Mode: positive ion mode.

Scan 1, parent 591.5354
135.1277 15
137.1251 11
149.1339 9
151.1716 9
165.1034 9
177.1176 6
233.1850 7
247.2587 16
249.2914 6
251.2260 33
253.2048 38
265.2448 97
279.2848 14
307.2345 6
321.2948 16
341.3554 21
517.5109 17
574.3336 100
Ion formula probably C38H71O4+. Some main peaks are unassigned, so the spectrum may be mixed. Observed at 18.0 min.

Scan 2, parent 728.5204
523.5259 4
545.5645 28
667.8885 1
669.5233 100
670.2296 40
Ion formula C38H76NNaO8P+; adduct and structure open. A better scan would help confirm this. Observed at 18.3 min.

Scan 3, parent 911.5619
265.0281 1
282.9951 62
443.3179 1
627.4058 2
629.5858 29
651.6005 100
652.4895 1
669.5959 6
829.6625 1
Likely formula C47H85O13P ([M+Na]+, ion C47H85NaO13P+). A better scan would help confirm this. Observed at 18.2 min.

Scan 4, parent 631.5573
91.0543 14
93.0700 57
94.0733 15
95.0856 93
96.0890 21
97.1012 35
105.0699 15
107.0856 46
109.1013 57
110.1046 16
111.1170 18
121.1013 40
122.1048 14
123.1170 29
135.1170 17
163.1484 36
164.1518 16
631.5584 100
Small ions: 163.1484 C12H19+, 135.1170 C10H15+, 123.1170 C9H15+, 121.1013 C9H13+, 111.1170 C8H15+, 109.1013 C8H13+, 107.0856 C8H11+, 105.0699 C8H9+, 97.1012 C7H13+, 95.0856 C7H11+, 93.0700 C7H9+, 91.0543 C7H7+. Possible markers: 91.0543 (benzyl or tropylium). Formula: undetermined. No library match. Observed at 18.1 min.

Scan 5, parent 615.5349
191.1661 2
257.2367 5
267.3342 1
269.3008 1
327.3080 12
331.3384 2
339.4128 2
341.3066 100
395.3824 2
Ion formula probably C40H71O4+. A better scan would help confirm this. Observed at 17.8 min.

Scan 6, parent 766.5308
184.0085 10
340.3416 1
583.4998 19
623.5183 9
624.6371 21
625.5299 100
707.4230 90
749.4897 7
Ion formula probably C43H75NO8P+. What was isolated is the M+2 isotope of that ion. Observed at 18.2 min.

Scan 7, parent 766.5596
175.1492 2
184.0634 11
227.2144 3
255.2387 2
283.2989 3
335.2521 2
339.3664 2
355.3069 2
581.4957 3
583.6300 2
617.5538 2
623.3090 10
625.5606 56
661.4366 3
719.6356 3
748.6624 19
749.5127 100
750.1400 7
Ion formula probably C40H81NO10P+. Observed at 17.4 min.

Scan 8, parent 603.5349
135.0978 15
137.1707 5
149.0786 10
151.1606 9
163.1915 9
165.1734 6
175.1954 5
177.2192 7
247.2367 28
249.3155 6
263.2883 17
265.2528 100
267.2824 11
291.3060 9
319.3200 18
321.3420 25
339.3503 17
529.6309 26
Ion formula probably C39H71O4+. Some main peaks are unassigned, so the spectrum may be mixed. Observed at 17.5 min.

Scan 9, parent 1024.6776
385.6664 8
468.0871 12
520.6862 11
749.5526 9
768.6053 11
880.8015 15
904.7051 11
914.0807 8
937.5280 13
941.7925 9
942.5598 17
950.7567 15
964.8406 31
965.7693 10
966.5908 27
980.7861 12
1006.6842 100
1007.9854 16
Ion formula probably C52H98NO18+. A better scan would help confirm this. Some main peaks are unassigned, so the spectrum may be mixed. Observed at 17.9 min.

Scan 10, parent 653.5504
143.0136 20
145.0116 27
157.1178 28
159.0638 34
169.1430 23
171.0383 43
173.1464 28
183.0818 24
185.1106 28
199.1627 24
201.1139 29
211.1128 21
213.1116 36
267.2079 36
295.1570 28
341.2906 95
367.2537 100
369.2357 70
Ion formula C43H73O4+; adduct and structure open. A better scan would help confirm this. Some main peaks are unassigned, so the spectrum may be mixed. Observed at 17.5 min.

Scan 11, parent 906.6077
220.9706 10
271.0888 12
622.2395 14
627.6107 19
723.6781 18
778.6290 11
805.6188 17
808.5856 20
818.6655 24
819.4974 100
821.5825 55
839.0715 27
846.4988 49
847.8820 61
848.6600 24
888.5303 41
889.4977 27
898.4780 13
Ion formula probably C47H89NO13P+. Observed at 18.0 min.

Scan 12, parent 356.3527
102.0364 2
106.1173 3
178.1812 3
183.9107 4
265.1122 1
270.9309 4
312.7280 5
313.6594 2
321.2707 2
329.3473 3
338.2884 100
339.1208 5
Ion formula C22H46NO2+; adduct and structure open. Some main peaks are unassigned, so the spectrum may be mixed. Observed at 17.9 min.

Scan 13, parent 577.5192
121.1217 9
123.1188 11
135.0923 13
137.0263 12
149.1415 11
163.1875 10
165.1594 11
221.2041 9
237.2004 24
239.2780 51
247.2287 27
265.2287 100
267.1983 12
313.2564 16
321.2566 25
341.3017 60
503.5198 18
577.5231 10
Ion formula probably C37H69O4+. A better scan would help confirm this. Some main peaks are unassigned, so the spectrum may be mixed. Observed at 17.5 min.

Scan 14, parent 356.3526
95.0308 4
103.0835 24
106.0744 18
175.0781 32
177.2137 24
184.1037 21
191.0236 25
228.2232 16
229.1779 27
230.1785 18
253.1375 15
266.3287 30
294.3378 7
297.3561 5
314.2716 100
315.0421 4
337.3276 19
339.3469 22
Ion formula probably C22H46NO2+. Some main peaks are unassigned, so the spectrum may be mixed. Observed at 17.2 min.

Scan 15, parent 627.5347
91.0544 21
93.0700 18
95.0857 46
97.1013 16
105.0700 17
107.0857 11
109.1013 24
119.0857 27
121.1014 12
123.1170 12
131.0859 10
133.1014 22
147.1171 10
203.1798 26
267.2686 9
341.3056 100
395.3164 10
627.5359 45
Ion formula probably C41H71O4+. Observed at 17.2 min.
Peaks: 627.5359: precursor; 395.3164: C24H43O4+; 341.3056: C21H41O3+; 267.2686: C18H35O+; 203.1798: C15H23+; 147.1171: C11H15+; 133.1014: C10H13+; 131.0859: C10H11+; 123.1170: C9H15+; 121.1014: C9H13+; 119.0857: C9H11+; 109.1013: C8H13+; 107.0857: C8H11+; 105.0700: C8H9+; 97.1013: C7H13+; 95.0857: C7H11+; 93.0700: C7H9+; 91.0544: C7H7+

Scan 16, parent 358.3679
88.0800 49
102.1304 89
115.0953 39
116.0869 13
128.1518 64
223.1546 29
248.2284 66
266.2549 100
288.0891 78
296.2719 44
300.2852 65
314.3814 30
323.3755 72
Ion formula probably C22H48NO2+. Observed at 17.7 min.

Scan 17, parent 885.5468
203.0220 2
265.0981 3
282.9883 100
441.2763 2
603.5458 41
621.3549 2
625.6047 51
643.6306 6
Ion formula probably C45H83NaO13P+. A better scan would help confirm this. Observed at 17.3 min.

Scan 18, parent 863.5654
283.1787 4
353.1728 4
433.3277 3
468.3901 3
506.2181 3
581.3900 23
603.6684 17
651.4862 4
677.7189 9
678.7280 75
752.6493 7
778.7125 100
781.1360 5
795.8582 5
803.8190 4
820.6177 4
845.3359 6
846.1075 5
Ion formula probably C45H84O13P+. Another ion of the same compound would help confirm this. Some main peaks are unassigned, so the spectrum may be mixed. Observed at 17.2 min.

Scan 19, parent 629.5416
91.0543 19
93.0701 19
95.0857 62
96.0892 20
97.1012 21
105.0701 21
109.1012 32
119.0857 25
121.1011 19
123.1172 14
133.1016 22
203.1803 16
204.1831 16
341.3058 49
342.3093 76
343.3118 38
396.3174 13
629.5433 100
Small ions: 133.1016 C10H13+, 123.1172 C9H15+, 121.1011 C9H13+, 119.0857 C9H11+, 109.1012 C8H13+, 105.0701 C8H9+, 97.1012 C7H13+, 95.0857 C7H11+, 93.0701 C7H9+, 91.0543 C7H7+. Possible markers: 91.0543 (benzyl or tropylium). Formula: undetermined. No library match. Observed at 17.3 min.

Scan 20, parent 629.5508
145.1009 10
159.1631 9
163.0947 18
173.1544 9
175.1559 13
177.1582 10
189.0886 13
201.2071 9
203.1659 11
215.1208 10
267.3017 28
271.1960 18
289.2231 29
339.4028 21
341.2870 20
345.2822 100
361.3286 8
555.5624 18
Ion formula probably C41H73O4+. Some main peaks are unassigned, so the spectrum may be mixed. Observed at 18.1 min.

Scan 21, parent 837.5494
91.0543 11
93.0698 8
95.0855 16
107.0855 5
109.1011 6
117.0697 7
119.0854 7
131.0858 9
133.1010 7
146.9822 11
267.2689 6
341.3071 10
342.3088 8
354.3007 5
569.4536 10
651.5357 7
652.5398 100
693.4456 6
Ion formula C46H79NO10P+; adduct and structure open. What was isolated is the M+1 isotope of that ion. Observed at 17.2 min.

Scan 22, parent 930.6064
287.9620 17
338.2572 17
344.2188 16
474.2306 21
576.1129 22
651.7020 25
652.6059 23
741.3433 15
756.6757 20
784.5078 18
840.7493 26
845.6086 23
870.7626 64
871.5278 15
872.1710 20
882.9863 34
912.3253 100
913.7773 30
Ion formula probably C49H89NO13P+. Observed at 17.5 min.

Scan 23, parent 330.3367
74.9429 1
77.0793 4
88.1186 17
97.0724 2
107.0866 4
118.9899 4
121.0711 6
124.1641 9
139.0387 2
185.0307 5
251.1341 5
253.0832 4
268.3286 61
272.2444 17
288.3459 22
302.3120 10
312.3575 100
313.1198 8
Ion formula probably C20H44NO2+. Some main peaks are unassigned, so the spectrum may be mixed. Observed at 17.6 min.

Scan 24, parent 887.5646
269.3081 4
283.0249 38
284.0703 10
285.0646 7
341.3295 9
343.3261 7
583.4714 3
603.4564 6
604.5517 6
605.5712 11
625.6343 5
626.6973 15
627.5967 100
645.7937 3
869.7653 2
Ion formula probably C47H84O13P+. A better scan would help confirm this. Observed at 17.3 min.

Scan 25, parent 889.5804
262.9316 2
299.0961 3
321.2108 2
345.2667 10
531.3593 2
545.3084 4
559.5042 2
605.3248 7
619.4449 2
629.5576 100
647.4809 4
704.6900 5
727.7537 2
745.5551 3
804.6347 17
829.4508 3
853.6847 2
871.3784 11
Ion formula probably C47H86O13P+. Observed at 18.1 min.

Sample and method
Organism: Homo sapiens
Mass spectrometer: LTQ Orbitrap Velos
Sample metadata: strain: HEK293T; material: cells; time: 48 h
Study: A global lipid map reveals host dependency factors conserved across SARS-CoV-2 variants
Accession: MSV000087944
